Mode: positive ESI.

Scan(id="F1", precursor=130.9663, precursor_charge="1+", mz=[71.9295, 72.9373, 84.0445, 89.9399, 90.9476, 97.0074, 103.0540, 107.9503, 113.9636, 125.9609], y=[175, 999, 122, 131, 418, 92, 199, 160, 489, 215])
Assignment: Likely inorganic or metal-containing ion. RT = 71 s

Scan(id="F2", precursor=121.0647, precursor_charge="1+", mz=[53.0392, 65.0390, 78.9972, 84.9597, 91.0541, 93.0698, 97.0076, 103.0543, 111.0440, 121.0647], y=[130, 149, 93, 395, 332, 495, 689, 354, 93, 999], ann=["C4H5+ loss of C4H4O", "C5H5+ loss of C3H4O", "", "", "C7H7+ loss of CH2O", "C7H9+ loss of CO", "", "C8H7+ loss of H2O", "", "precursor"])
Assignment: Composition C8H9O+; not identified further. A better scan would help confirm this. RT = 72 s

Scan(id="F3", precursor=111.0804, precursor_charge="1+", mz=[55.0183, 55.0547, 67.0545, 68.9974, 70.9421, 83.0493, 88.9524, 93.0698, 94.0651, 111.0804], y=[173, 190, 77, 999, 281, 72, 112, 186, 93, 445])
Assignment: Composition C7H11O+; not identified further. Possibly formed in the source. Some main peaks are unassigned, so the spectrum may be mixed. RT = 73 s

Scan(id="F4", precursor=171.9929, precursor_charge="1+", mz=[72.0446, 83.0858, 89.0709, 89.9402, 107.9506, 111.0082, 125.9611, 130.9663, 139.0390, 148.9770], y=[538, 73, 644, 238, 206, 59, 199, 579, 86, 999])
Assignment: Likely inorganic or metal-containing ion. RT = 74 s

Scan(id="F5", precursor=199.0598, precursor_charge="1+", mz=[72.0813, 74.0967, 95.0490, 98.9756, 100.0756, 123.0440, 139.0755, 140.0466, 155.0703, 176.9807], y=[47, 720, 218, 44, 212, 180, 71, 999, 85, 63], ann=["", "", "C6H7O+", "", "", "C7H7O2+ loss of C2H4O3", "", "C7H8O3+•", "C8H11O3+ loss of CO2", ""])
Assignment: Tentatively Syringic acid, COc1cc(C(=O)O)cc(OC)c1O (C9H10O5, [M+H]+). Likely class: Benzene and substituted derivatives. RT = 74 s.
Candidates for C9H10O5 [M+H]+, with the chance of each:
Syringic acid, COc1cc(C(=O)O)cc(OC)c1O: 0.57
3-Hydroxy-4,5-dimethoxybenzoic acid, COc1cc(C(=O)O)cc(O)c1OC: 0.05
not listed: 0.38

Scan(id="F6", precursor=251.1385, precursor_charge="1+", mz=[136.0753, 145.0280, 177.0546, 178.0576, 191.0699, 215.0697, 232.9270, 233.0811, 234.1122, 251.1375], y=[23, 236, 999, 67, 34, 57, 23, 132, 504, 98], ann=["", "", "C10H9O3+ loss of C3H10N2", "", "", "", "", "", "C13H16NO3+ loss of NH3", "precursor"])
Assignment: Tentatively COc1cc(C=CC(=O)NCCCN)ccc1O (C13H18N2O3, [M+H]+). RT = 79 s.
Candidates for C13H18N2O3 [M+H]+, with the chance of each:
COc1cc(C=CC(=O)NCCCN)ccc1O: 0.51
COc1ccc(C=CC(=O)NCCCN)cc1O (in silico): 0.05
not listed: 0.44

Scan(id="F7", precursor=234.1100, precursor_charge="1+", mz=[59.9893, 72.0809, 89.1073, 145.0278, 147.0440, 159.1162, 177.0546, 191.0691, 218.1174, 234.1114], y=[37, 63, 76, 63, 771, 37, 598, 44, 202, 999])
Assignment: Ion formula probably C11H17NNaO3+. A better scan would help confirm this. RT = 84 s

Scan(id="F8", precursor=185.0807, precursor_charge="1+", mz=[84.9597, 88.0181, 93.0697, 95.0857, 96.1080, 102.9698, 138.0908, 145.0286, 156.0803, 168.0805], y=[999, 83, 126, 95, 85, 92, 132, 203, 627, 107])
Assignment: Composition C9H13O4+; not identified further. A better scan would help confirm this. RT = 87 s

Scan(id="F9", precursor=365.0840, precursor_charge="1+", mz=[185.0420, 188.0831, 203.0523, 362.1812, 365.0858], y=[229, 22, 595, 19, 999], ann=["C6H10NaO5+", "", "C6H12NaO6+", "", "precursor"])
Assignment: Ion formula probably C15H18NaO9+. Another ion of the same compound would help confirm this. RT = 90 s

Scan(id="F10", precursor=293.1492, precursor_charge="1+", mz=[85.9469, 107.0556, 144.0695, 144.0812, 145.0276, 147.0437, 163.0391, 246.1111, 256.9659, 275.1385], y=[84, 64, 101, 770, 70, 136, 999, 88, 69, 72], ann=["", "", "", "C10H10N+", "C9H5O2+", "C9H7O2+", "C9H7O3+", "", "", "C15H19N2O3+ loss of H2O"])
Assignment: Ion formula probably C15H21N2O4+. RT = 90 s

Scan(id="F11", precursor=208.0603, precursor_charge="1+", mz=[84.9597, 121.0285, 121.0653, 149.0594, 162.0547, 176.0509, 177.0543, 179.0705, 185.0571, 208.0624], y=[58, 35, 35, 182, 999, 66, 121, 104, 42, 37], ann=["", "", "", "C9H9O2+ loss of CHNO2", "C9H8NO2+ loss of CH2O2", "", "", "", "", "precursor"])
Assignment: Likely formula C10H9NO4 ([M+H]+, ion C10H10NO4+). RT = 96 s

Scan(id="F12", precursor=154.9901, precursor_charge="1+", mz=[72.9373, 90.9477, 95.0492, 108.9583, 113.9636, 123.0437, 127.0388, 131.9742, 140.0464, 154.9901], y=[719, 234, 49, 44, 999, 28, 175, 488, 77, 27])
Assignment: Likely inorganic or metal-containing ion. RT = 100 s

Scan(id="F13", precursor=194.1174, precursor_charge="1+", mz=[58.0656, 105.0701, 107.0488, 135.0440, 136.0474, 149.0603, 153.0541, 161.0599, 177.0546, 194.1174], y=[183, 10, 39, 585, 16, 13, 13, 14, 47, 999], ann=["C3H8N+", "", "C7H7O+ loss of C4H9NO", "C8H7O2+ loss of C3H9N", "", "", "", "", "", "precursor"])
Assignment: Tentatively (4-carboxyphenyl)methyl-trimethylazanium, C[N+](C)(C)Cc1ccc(C(=O)O)cc1 or a related isomer (C11H16NO2, [M]+). RT = 101 s.
Candidates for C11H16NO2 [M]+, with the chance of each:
(4-carboxyphenyl)methyl-trimethylazanium, C[N+](C)(C)Cc1ccc(C(=O)O)cc1: 0.50
(3-carboxyphenyl)methyl-trimethylazanium, C[N+](C)(C)Cc1cccc(C(=O)O)c1: 0.06
not listed: 0.44

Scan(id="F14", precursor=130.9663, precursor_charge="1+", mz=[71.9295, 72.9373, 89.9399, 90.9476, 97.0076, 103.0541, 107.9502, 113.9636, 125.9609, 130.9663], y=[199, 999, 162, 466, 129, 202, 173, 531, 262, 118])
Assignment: Likely inorganic or metal-containing ion. RT = 102 s

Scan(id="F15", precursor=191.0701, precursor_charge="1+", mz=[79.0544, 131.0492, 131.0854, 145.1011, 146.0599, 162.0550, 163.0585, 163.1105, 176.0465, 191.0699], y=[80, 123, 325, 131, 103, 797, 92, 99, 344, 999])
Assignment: Composition C11H11O3+; not identified further. RT = 107 s

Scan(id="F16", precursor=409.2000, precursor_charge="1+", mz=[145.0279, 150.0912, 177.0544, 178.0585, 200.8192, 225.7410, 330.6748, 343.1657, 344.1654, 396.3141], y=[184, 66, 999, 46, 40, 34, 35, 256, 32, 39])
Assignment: Low-mass fragments fit 150.0912 C9H12NO+. Formula candidates: C17H33N2O7S+ 0.44. RT = 108 s

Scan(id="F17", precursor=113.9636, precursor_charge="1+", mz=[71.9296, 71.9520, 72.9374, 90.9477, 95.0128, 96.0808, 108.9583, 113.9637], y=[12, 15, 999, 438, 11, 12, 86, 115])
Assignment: Likely iron adduct ion: FeC2H4NO+. RT = 109 s

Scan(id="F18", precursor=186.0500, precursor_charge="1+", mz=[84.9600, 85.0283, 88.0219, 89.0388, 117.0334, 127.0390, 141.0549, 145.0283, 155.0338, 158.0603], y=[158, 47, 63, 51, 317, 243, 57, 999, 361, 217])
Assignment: Not annotated. RT = 110 s

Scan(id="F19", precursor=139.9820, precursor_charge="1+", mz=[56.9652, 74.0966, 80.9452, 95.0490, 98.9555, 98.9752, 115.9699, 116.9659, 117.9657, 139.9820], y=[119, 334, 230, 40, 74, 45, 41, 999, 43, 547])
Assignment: Likely inorganic or metal-containing ion. RT = 110 s

Scan(id="F20", precursor=302.1815, precursor_charge="1+", mz=[72.0558, 86.0964, 100.0505, 126.0661, 132.1018, 154.0610, 189.0980, 203.1386, 284.1716, 302.1819], y=[34, 55, 999, 48, 76, 120, 21, 52, 21, 119], ann=["", "C5H12N+", "C3H6N3O+", "C5H8N3O+", "C6H14NO2+", "C6H8N3O2+", "", "C9H19N2O3+ loss of C3H5N3O", "", "precursor"])
Assignment: Ion formula probably C12H24N5O4+. RT = 113 s

Scan(id="F21", precursor=127.0388, precursor_charge="1+", mz=[53.0390, 69.0337, 71.0494, 81.0336, 84.9597, 99.0440, 102.9702, 109.0283, 112.0472, 127.0388], y=[99, 130, 143, 540, 999, 128, 221, 822, 100, 794], ann=["C4H5+ loss of C2H2O3", "C4H5O+ loss of C2H2O2", "C4H7O+ loss of C2O2", "C5H5O+ loss of CH2O2", "", "C5H7O2+ loss of CO", "", "C6H5O2+ loss of H2O", "", "precursor"])
Assignment: Composition C6H7O3+; not identified further. RT = 116 s

Scan(id="F22", precursor=527.1360, precursor_charge="1+", mz=[65.0135, 163.0398, 203.0525, 347.0738, 348.0809, 365.0843, 366.0898, 383.9542, 524.6920, 527.1371], y=[46, 57, 201, 974, 68, 561, 62, 57, 50, 999], ann=["", "C9H7O3+", "C6H12NaO6+", "C15H16NaO8+", "", "C15H18NaO9+", "", "", "", "precursor"])
Assignment: Tentatively O=C(C=Cc1ccc(O)c(O)c1)OC1C(OC2(CO)OC(CO)C(O)C2O)OC(CO)C(O)C1O or a related isomer (C21H28O14, [M+Na]+). RT = 117 s.
Candidates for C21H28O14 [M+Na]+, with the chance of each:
O=C(C=Cc1ccc(O)c(O)c1)OC1C(OC2(CO)OC(CO)C(O)C2O)OC(CO)C(O)C1O: 0.11
not listed: 0.89

Scan(id="F23", precursor=174.1487, precursor_charge="1+", mz=[55.0547, 69.0702, 93.0699, 95.0855, 97.1011, 121.1011, 139.1118, 146.0599, 156.1383, 174.1488], y=[47, 119, 78, 42, 93, 77, 54, 64, 999, 380], ann=["C4H7+", "C5H9+", "C7H9+ loss of C2H11NO2", "C7H11+ loss of C2H9NO2", "C7H13+ loss of C2H7NO2", "C9H13+ loss of 2 H2O + NH3", "C9H15O+ loss of H2O + NH3", "", "C9H18NO+ loss of H2O", "precursor"])
Assignment: Tentatively 9-aminononanoic acid, NCCCCCCCCC(=O)O (C9H19NO2, [M+H]+). RT = 118 s.
Candidates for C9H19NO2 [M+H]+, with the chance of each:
9-aminononanoic acid, NCCCCCCCCC(=O)O: 0.68
not listed: 0.32

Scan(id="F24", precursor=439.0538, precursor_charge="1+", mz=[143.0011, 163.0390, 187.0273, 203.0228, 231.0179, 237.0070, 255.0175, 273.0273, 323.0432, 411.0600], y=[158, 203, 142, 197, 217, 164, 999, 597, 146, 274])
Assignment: Likely metal adduct ion. RT = 118 s

Scan(id="F25", precursor=319.1505, precursor_charge="1+", mz=[132.0443, 146.0600, 177.0541, 231.0757, 259.1190, 277.1292, 278.1324, 302.1237, 303.1247, 319.1530], y=[38, 42, 39, 108, 181, 999, 40, 512, 41, 567], ann=["", "C9H8NO+", "", "C12H11N2O3+ loss of C2H8N4", "C13H15N4O2+ loss of CH4N2O", "C13H17N4O3+ loss of CH2N2", "", "C14H16N5O3+ loss of NH3", "", "precursor"])
Assignment: Ion formula probably C14H19N6O3+. RT = 120 s

Scan(id="F26", precursor=397.1970, precursor_charge="1+", mz=[72.0813, 145.0285, 150.0914, 163.0390, 167.1181, 177.0545, 178.0582, 248.1278, 343.1638, 397.2010], y=[35, 219, 31, 58, 66, 999, 59, 35, 202, 32], ann=["", "C9H5O2+", "", "C9H7O3+", "C9H15N2O+", "C10H9O3+", "", "", "C19H23N2O4+ loss of 3 H2O", "precursor"])
Assignment: Likely formula C19H28N2O7 ([M+H]+, ion C19H29N2O7+). RT = 121 s

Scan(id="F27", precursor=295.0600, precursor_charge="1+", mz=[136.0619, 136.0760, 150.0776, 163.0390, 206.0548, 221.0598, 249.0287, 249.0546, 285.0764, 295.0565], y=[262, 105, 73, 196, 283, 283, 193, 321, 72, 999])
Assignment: Losses from the precursor: CH2O2 to 249.0546, C2H2O3 to 221.0598. Low-mass fragments fit 150.0776 C6H8N5+, 136.0760 C8H10NO+, 136.0619 C5H6N5+. RT = 123 s

Scan(id="F28", precursor=391.0999, precursor_charge="1+", mz=[137.0596, 145.0286, 177.0546, 179.0305, 197.0422, 199.0367, 205.1573, 215.0530, 336.0687, 391.0990], y=[103, 241, 999, 28, 113, 358, 24, 300, 25, 462], ann=["C8H9O2+", "C9H5O2+", "C10H9O3+", "", "C7H10NaO5+", "C10H8NaO3+", "", "C7H12NaO6+", "", "precursor"])
Assignment: Tentatively 3-O-Feruloylquinic acid, COc1cc(C=CC(=O)OC2CC(O)(C(=O)O)CC(O)C2O)ccc1O (C17H20O9, [M+Na]+). Likely class: Organooxygen compounds. RT = 125 s.
Candidates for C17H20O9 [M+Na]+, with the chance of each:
3-O-Feruloylquinic acid, COc1cc(C=CC(=O)OC2CC(O)(C(=O)O)CC(O)C2O)ccc1O: 0.70
4-Feruloylquinic acid, COc1cc(C=CC(=O)OC2C(O)CC(O)(C(=O)O)CC2O)ccc1O: 0.09
not listed: 0.21

Scan(id="F29", precursor=410.2279, precursor_charge="1+", mz=[72.0810, 145.0281, 146.0810, 177.0544, 178.0586, 217.1542, 234.1123, 234.1805, 248.1270, 410.2280], y=[28, 172, 215, 999, 71, 43, 345, 157, 46, 629], ann=["", "C9H5O2+", "C6H12NO3+", "C10H9O3+", "", "C10H21N2O3+", "C13H16NO3+", "C10H24N3O3+", "C14H18NO3+", "precursor"])
Assignment: Likely formula C20H31N3O6 ([M+H]+, ion C20H32N3O6+). RT = 126 s.
Candidates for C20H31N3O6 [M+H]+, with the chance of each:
COc1cc(C=CC(=O)NCCCCNCCCNC(=O)C(O)CO)ccc1O (in silico): 0.13
COc1cc(C=CC(=O)NCCCCNCC(O)CNC(=O)C(C)O)ccc1O (in silico): 0.04
not listed: 0.83

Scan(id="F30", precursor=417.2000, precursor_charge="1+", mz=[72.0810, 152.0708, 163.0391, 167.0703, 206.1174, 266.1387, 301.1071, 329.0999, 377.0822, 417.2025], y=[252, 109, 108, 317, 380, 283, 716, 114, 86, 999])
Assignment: Low-mass fragments fit 167.0703 C9H11O3+, 152.0708 C8H10NO2+, 72.0810 C4H10N+. RT = 126 s

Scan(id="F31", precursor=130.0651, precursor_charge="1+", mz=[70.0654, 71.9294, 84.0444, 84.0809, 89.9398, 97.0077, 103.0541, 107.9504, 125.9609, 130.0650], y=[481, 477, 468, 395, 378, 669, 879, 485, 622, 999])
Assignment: Composition C9H8N+; not identified further. Some main peaks are unassigned, so the spectrum may be mixed. RT = 127 s

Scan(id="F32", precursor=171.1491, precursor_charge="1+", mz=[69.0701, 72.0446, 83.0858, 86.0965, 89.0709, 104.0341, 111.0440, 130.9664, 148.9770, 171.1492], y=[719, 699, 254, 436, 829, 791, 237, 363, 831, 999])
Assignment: Ion formula probably C9H19N2O+. RT = 127 s

Scan(id="F33", precursor=197.0806, precursor_charge="1+", mz=[55.0188, 73.0286, 110.0361, 125.0596, 137.0595, 149.0597, 151.0389, 151.0744, 152.0423, 179.0703], y=[19, 258, 19, 250, 20, 20, 999, 37, 37, 297], ann=["", "C3H5O2+", "", "C7H9O2+ loss of C3H4O2", "", "", "C8H7O3+ loss of C2H6O", "", "", "C10H11O3+ loss of H2O"])
Assignment: Tentatively beta-Hydroxypropiovanillone, COc1cc(C(=O)CCO)ccc1O (C10H12O4, [M+H]+). Likely class: Organooxygen compounds. RT = 127 s.
Candidates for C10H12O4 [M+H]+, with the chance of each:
beta-Hydroxypropiovanillone, COc1cc(C(=O)CCO)ccc1O: 0.57
3-hydroxy-1-(3-hydroxy-4-methoxyphenyl)propan-1-one, COc1ccc(C(=O)CCO)cc1O: 0.03
not listed: 0.40

Scan(id="F34", precursor=194.0811, precursor_charge="1+", mz=[58.0656, 87.0441, 105.0698, 108.0443, 133.1011, 134.1042, 135.0440, 145.0283, 166.0863, 177.0545], y=[238, 237, 175, 144, 999, 224, 795, 322, 239, 577], ann=["C3H8N+", "C4H7O2+", "C8H9+ loss of C2H3NO3", "C6H6NO+ loss of C4H6O2", "", "", "C8H7O2+ loss of C2H5NO", "C9H5O2+ loss of CH7NO", "C9H12NO2+ loss of CO", "C10H9O3+ loss of NH3"])
Assignment: Composition C10H12NO3+; not identified further. RT = 129 s

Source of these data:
Source given for the study: C57BL/6N
Acquired on: Q Exactive
Method: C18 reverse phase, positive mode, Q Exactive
Latitude and longitude as deposited: 42.06 N, 87.67 W
Time: post stress
Material: rodent bedding
Extract: methanol-water (1:1)
Project: ONR Primary - Stool
Keywords: sleep, GNPS, ONR, Stool, Metabolomics
